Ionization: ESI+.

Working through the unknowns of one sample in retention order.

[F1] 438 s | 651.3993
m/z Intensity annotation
615.424 0.94 C35H60NaO7+ (loss of HCl)
616.427 0.44
617.432 0.08
651.399 1.00 C35H61ClNaO7+ (precursor)
Which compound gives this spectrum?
Likely formula C35H61ClO7 ([M+Na]+, ion C35H61ClNaO7+).
Candidates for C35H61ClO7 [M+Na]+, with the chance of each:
CCC(CCC(C)C1CCC2C3CC(Cl)C4(O)CC(OC5OC(CO)C(O)C(O)C5O)CCC4(C)C3CCC12C)C(C)C: 0.46
other: 0.54

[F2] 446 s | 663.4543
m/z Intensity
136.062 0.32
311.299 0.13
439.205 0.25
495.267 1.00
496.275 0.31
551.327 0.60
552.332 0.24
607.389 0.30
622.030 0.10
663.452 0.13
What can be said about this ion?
[M+H]+ of C42H63O4P, probably Tris(2,4-di-tert-butylphenyl)phosphate, CC(C)(C)c1ccc(OP(=O)(Oc2ccc(C(C)(C)C)cc2C(C)(C)C)Oc2ccc(C(C)(C)C)cc2C(C)(C)C)c(C(C)(C)C)c1.

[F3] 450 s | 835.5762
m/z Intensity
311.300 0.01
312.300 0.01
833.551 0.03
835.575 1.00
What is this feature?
Ion formula probably C42H84NaO14+. This ion alone may not settle the call.

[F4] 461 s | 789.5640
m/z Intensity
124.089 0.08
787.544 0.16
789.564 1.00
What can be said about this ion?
Ion formula probably C48H78NaO7+. This scan alone may not settle the call.

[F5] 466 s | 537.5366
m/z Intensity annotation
281.296 0.12 C18H37N2+
282.280 1.00 C18H36NO+
283.284 0.20
299.308 0.16
300.308 0.08
Best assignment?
[M+H]+ of C34H68N2O2; a weak lead is N-[2-(hexadecanoylamino)ethyl]hexadecanamide, CCCCCCCCCCCCCCCC(=O)NCCNC(=O)CCCCCCCCCCCCCCC or something close to it. This scan alone may not settle the call.
Candidates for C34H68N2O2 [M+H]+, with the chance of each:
N-[2-(hexadecanoylamino)ethyl]hexadecanamide, CCCCCCCCCCCCCCCC(=O)NCCNC(=O)CCCCCCCCCCCCCCC: 0.58
other: 0.42

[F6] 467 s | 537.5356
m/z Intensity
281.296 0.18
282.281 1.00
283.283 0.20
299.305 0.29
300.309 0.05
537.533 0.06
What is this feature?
Ion formula C34H69N2O2+; adduct and structure open.

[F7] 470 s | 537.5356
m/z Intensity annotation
281.295 0.19 C18H37N2+
282.280 1.00 C18H36NO+
283.282 0.20
299.305 0.17
What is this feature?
[M+H]+ of C34H68N2O2; a weak lead is N-[2-(hexadecanoylamino)ethyl]hexadecanamide, CCCCCCCCCCCCCCCC(=O)NCCNC(=O)CCCCCCCCCCCCCCC or something close to it.
Candidates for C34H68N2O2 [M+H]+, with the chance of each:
N-[2-(hexadecanoylamino)ethyl]hexadecanamide, CCCCCCCCCCCCCCCC(=O)NCCNC(=O)CCCCCCCCCCCCCCC: 0.68
other: 0.32

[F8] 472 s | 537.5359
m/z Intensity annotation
281.296 0.17 C18H37N2+
282.280 1.00 C18H36NO+
283.283 0.17
299.307 0.18 C18H39N2O+
300.309 0.04
Identity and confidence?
[M+H]+ of C34H68N2O2; a weak lead is N-[2-(hexadecanoylamino)ethyl]hexadecanamide, CCCCCCCCCCCCCCCC(=O)NCCNC(=O)CCCCCCCCCCCCCCC or something close to it.
Candidates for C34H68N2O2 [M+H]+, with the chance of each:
N-[2-(hexadecanoylamino)ethyl]hexadecanamide, CCCCCCCCCCCCCCCC(=O)NCCNC(=O)CCCCCCCCCCCCCCC: 0.68
other: 0.32

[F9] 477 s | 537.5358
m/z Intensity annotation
281.295 0.16 C18H37N2+
282.279 1.00 C18H36NO+
283.283 0.21
299.306 0.17 C18H39N2O+
Best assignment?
[M+H]+ of C34H68N2O2; a weak lead is N-[2-(hexadecanoylamino)ethyl]hexadecanamide, CCCCCCCCCCCCCCCC(=O)NCCNC(=O)CCCCCCCCCCCCCCC or something close to it.
Candidates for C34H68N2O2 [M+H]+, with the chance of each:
N-[2-(hexadecanoylamino)ethyl]hexadecanamide, CCCCCCCCCCCCCCCC(=O)NCCNC(=O)CCCCCCCCCCCCCCC: 0.68
other: 0.32

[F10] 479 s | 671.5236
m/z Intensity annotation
215.181 0.10
245.153 0.16 C16H21O2+
279.233 0.18 C18H31O2+
309.257 0.51
337.254 0.26 C24H33O+
338.258 0.11
355.263 1.00 C24H35O2+
356.267 0.25
357.279 0.45 C24H37O2+
358.283 0.15
Which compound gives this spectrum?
[M+H]+ of C42H70O6; probably cholic acid-C18:2, CCCCCC=CCC=CCCCCCCCC(=O)OC1CCC2(C)C(C1)CC(O)C1C2CC(O)C2(C)C(C(C)CCC(=O)O)CCC12 or a near isomer.
Candidates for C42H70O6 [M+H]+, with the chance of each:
cholic acid-C18:2, CCCCCC=CCC=CCCCCCCCC(=O)OC1CCC2(C)C(C1)CC(O)C1C2CC(O)C2(C)C(C(C)CCC(=O)O)CCC12: 0.17
CCCCCCC(O)CC=CCCCCCCCC(=O)OC1CCC2(C)C(CCC3C2CC(=O)C2(C)C(C(C)CCC(=O)O)CCC32)C1 (in silico): 0.04
other: 0.79

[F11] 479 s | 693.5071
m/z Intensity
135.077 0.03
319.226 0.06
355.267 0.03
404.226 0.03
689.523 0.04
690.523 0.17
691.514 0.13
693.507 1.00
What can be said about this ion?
Ion formula C42H70NaO6+; adduct and structure open. This ion alone may not settle the call.

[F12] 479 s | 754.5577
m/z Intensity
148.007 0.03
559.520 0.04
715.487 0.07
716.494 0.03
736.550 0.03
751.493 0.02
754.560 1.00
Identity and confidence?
Ion formula probably C44H77NNaO7+. This ion alone may not settle the call.

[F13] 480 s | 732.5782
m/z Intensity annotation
201.163 0.07 C15H21+
215.180 0.10 C16H23+
229.161 0.07
229.198 0.05
252.160 0.04 C14H22NO3+
321.258 0.12 C24H33+
339.268 0.28 C24H35O+
340.272 0.07
414.301 1.00 C26H40NO3+
415.304 0.32
Annotation?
Likely formula C44H77NO7 ([M+H]+, ion C44H78NO7+).
Candidates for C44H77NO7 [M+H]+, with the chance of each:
CCCCCCC(O)CCCCCCCCCCC(=O)OC1CCC2(C)C(CCC3C2CC(O)C2(C)C(C(C)CCC(=O)NCC(=O)O)CCC32)C1 (in silico): 0.16
other: 0.84

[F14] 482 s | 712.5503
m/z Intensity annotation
135.117 0.07 C10H15+
172.097 0.05 C8H14NO3+
177.131 0.05
279.232 0.10 C18H31O2+
323.273 0.22 C24H35+
324.273 0.07
341.285 0.32 C24H37O+
342.289 0.12
416.316 1.00 C26H42NO3+
417.321 0.35
What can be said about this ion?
Ion formula probably C44H74NO6+. This scan alone may not settle the call.
Candidates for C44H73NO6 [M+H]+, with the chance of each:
CCCCCC=CCC=CCCCCCCCC(=O)OC1CCC2(C)C(CCC3C2CC(O)C2(C)C(C(C)CCC(=O)NCC(=O)O)CCC32)C1: 0.15
CCCCCC=CCC=CCCCCCCCC(=O)OC1CCC2(C)C(C1)CC(O)C1C2CCC2(C)C(C(C)CCC(=O)NCC(=O)O)CCC12 (in silico): 0.07
other: 0.78

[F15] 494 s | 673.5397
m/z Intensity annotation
149.135 0.07
163.147 0.08
201.165 0.09 C15H21+
247.167 0.07
261.184 0.08
263.238 0.09 C18H31O+
311.273 0.08 C23H35+
339.269 0.15 C24H35O+
357.278 1.00 C24H37O2+
358.284 0.28
What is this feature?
Ion formula probably C42H73O6+.
Candidates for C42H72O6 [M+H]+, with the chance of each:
CCCCCCC(O)CC=CCCCCCCCC(=O)OC1CCC2(C)C(CCC3C2CC(O)C2(C)C(C(C)CCC(=O)O)CCC32)C1 (in silico): 0.07
CCCCCCC(O)CC=CCCCCCCCC(=O)OC1CCC2(C)C(C1)CC(O)C1C2CCC2(C)C(C(C)CCC(=O)O)CCC12 (in silico): 0.04
other: 0.89

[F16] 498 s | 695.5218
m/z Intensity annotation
321.243 0.01 C20H33O3+
323.254 0.02
337.235 0.02 C18H34NaO4+
395.256 0.02 C24H36NaO3+
396.260 0.01
693.504 0.02
695.522 1.00 C42H72NaO6+ (precursor)
Best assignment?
Ion formula probably C42H72NaO6+. This scan alone may not settle the call.

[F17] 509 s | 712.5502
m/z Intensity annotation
158.082 0.11 C7H12NO3+
175.148 0.12 C13H19+
201.163 0.14 C15H21+
215.178 0.14
264.270 0.13
321.259 0.13 C24H33+
339.269 0.28 C24H35O+
414.301 1.00 C26H40NO3+
415.306 0.37
416.306 0.10
Identity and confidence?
[M+H]+ of C44H73NO6; a weak lead is CCCCCC=CCC=CCCCCCCCC(=O)OC1CCC2(C)C(CCC3C2CC(O)C2(C)C(C(C)CCC(=O)NCC(=O)O)CCC32)C1 or something close to it.
Candidates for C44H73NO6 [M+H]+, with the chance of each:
CCCCCC=CCC=CCCCCCCCC(=O)OC1CCC2(C)C(CCC3C2CC(O)C2(C)C(C(C)CCC(=O)NCC(=O)O)CCC32)C1: 0.56
other: 0.44

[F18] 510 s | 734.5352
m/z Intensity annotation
313.274 0.07 C19H37O3+
436.282 0.06 C26H39NNaO3+
454.294 0.52 C26H41NNaO4+
455.301 0.13 C26H42NNaO4+•
659.489 0.04
731.496 0.06
731.580 0.04
732.517 0.34
732.824 0.04
734.532 1.00 C44H73NNaO6+ (precursor)
What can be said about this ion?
Ion formula probably C44H73NNaO6+. This scan alone may not settle the call.
Candidates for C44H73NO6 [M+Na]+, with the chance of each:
CCCCCC=CCC=CCCCCCCCC(=O)OC1CCC2(C)C(CCC3C2CC(O)C2(C)C(C(C)CCC(=O)NCC(=O)O)CCC32)C1: 0.34
other: 0.66

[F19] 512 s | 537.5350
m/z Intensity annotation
175.148 0.05 C13H19+
184.891 0.07
256.261 0.08
281.298 0.18
282.279 1.00 C18H36NO+
283.281 0.30
284.295 0.07 C18H38NO+
299.305 0.25 C18H39N2O+
318.792 0.06
355.070 0.06
What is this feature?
[M+H]+ of C34H68N2O2; a weak lead is N-[2-(hexadecanoylamino)ethyl]hexadecanamide, CCCCCCCCCCCCCCCC(=O)NCCNC(=O)CCCCCCCCCCCCCCC or something close to it. This scan alone may not settle the call.
Candidates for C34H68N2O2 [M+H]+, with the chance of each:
N-[2-(hexadecanoylamino)ethyl]hexadecanamide, CCCCCCCCCCCCCCCC(=O)NCCNC(=O)CCCCCCCCCCCCCCC: 0.58
other: 0.42

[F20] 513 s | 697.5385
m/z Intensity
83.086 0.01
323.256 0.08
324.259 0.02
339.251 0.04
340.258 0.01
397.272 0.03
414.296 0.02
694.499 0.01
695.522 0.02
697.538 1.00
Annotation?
Ion formula probably C44H73O6+. This scan alone may not settle the call.

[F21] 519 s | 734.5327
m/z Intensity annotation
175.143 0.04
339.268 0.07 C24H35O+
357.281 0.04
414.302 0.11 C26H40NO3+
436.282 0.15 C26H39NNaO3+
569.252 0.05
716.525 0.24 C44H71NNaO5+ (loss of H2O)
717.527 0.13
732.522 0.24
734.533 1.00 C44H73NNaO6+ (precursor)
What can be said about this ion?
Ion formula probably C44H73NNaO6+. This scan alone may not settle the call.

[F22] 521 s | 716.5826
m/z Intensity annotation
135.118 0.05 C10H15+
158.082 0.07 C7H12NO3+
323.274 0.29 C24H35+
324.278 0.09
341.284 0.41 C24H37O+
342.287 0.10
416.317 1.00 C26H42NO3+
417.320 0.27
418.323 0.05
Identity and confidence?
Likely formula C44H77NO6 ([M+H]+, ion C44H78NO6+).
Candidates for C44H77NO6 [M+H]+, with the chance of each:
CCCCCCC(O)CCCCCCCCCCC(=O)OC1CCC2(C)C(CCC3C2CCC2(C)C(C(C)CCC(=O)NCC(=O)O)CCC32)C1 (in silico): 0.17
other: 0.83

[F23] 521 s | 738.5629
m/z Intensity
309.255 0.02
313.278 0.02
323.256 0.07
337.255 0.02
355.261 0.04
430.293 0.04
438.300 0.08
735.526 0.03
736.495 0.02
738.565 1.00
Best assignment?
Ion formula probably C44H77NNaO6+. This ion alone may not settle the call.

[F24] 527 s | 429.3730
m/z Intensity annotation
95.085 0.10
149.098 0.16
163.112 0.15 C11H15O+
165.092 1.00 C10H13O2+
166.098 0.11 C10H14O2+•
175.111 0.12 C12H15O+
177.092 0.20 C11H13O2+
191.108 0.24 C12H15O2+
205.120 0.12
429.373 0.14 C29H49O2+ (precursor)
Best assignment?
Ion formula C29H49O2+; adduct and structure open. This scan alone may not settle the call.
Candidates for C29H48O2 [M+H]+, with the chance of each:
C=C(C)CCCC(C)CCCC(C)CCCC1(C)CCc2c(C)c(O)c(C)c(C)c2O1: 0.30
C=C(C)C(CCC(C)CCCC(C)C)CCC1(C)CCc2c(C)c(O)c(C)c(C)c2O1: 0.03
other: 0.67

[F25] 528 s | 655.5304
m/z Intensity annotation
95.087 0.27 C7H11+
109.102 0.32 C8H13+
123.118 0.27 C9H15+
135.116 0.31 C10H15+
149.134 0.38 C11H17+
163.148 0.28 C12H19+
195.137 0.32 C12H19O2+
209.152 0.27
279.233 0.82 C18H31O2+
359.294 1.00 C24H39O2+
Identity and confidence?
Ion formula probably C42H71O5+.

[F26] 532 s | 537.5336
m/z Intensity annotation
133.101 0.07 C10H13+
157.100 0.06
262.251 0.07
281.297 0.08
282.280 1.00 C18H36NO+
283.284 0.22
299.307 0.19
318.790 0.09
363.790 0.08
537.536 0.05 C34H69N2O2+ (precursor)
Which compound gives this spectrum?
Likely formula C34H68N2O2 ([M+H]+, ion C34H69N2O2+). This scan alone may not settle the call.
Candidates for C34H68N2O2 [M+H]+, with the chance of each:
N-[2-(hexadecanoylamino)ethyl]hexadecanamide, CCCCCCCCCCCCCCCC(=O)NCCNC(=O)CCCCCCCCCCCCCCC: 0.25
2-hexyl-N-[2-(2-hexyldecanoylamino)ethyl]decanamide, CCCCCCCCC(CCCCCC)C(=O)NCCNC(=O)C(CCCCCC)CCCCCCCC: 0.03
other: 0.72

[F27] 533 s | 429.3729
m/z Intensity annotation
149.095 0.19
163.111 0.16 C11H15O+
165.091 1.00 C10H13O2+
166.094 0.12
167.071 0.22
177.091 0.18 C11H13O2+
191.107 0.16 C12H15O2+
205.123 0.16 C13H17O2+
219.136 0.14
429.374 0.12 C29H49O2+ (precursor)
Which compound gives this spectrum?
Ion formula C29H49O2+; adduct and structure open. This scan alone may not settle the call.

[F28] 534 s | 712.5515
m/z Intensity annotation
158.082 0.08 C7H12NO3+
201.164 0.09 C15H21+
215.180 0.11 C16H23+
229.160 0.07 C16H21O+
321.259 0.18 C24H33+
339.270 0.34 C24H35O+
340.273 0.10
414.301 1.00 C26H40NO3+
415.303 0.30
454.295 0.06 C28H40NO4+
Annotation?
[M+H]+ of C44H73NO6; a weak lead is CCCCCC=CCC=CCCCCCCCC(=O)OC1CCC2(C)C(CCC3C2CC(O)C2(C)C(C(C)CCC(=O)NCC(=O)O)CCC32)C1 or something close to it. Class: Steroids and steroid derivatives.
Candidates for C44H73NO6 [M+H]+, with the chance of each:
CCCCCC=CCC=CCCCCCCCC(=O)OC1CCC2(C)C(CCC3C2CC(O)C2(C)C(C(C)CCC(=O)NCC(=O)O)CCC32)C1: 0.59
other: 0.41

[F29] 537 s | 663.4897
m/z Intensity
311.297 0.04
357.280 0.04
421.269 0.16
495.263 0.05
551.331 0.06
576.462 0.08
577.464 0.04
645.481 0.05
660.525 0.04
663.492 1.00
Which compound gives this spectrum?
Likely formula C36H68N2O7 ([M+Na]+, ion C36H68N2NaO7+).

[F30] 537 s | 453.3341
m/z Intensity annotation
187.037 1.00 C9H8NaO3+
188.040 0.15
205.053 0.05
453.334 0.11 C28H46NaO3+ (precursor)
What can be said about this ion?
Ion formula probably C28H46NaO3+.
Candidates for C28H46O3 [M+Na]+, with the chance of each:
Cc1c(O)cc2c(c1C=O)OC(C)(CCCC(C)CCCC(C)CCCC(C)C)CC2: 0.11
Cc1cc(O)c(C=O)c2c1OC(C)(CCCC(C)CCCC(C)CCCC(C)C)CC2: 0.10
CC(=O)c1c(O)ccc2c1OC(C)(CCCC(C)CCCC(C)CCCC(C)C)CC2: 0.06
CC(=O)c1cc2c(cc1O)OC(C)(CCCC(C)CCCC(C)CCCC(C)C)CC2: 0.04
other: 0.69
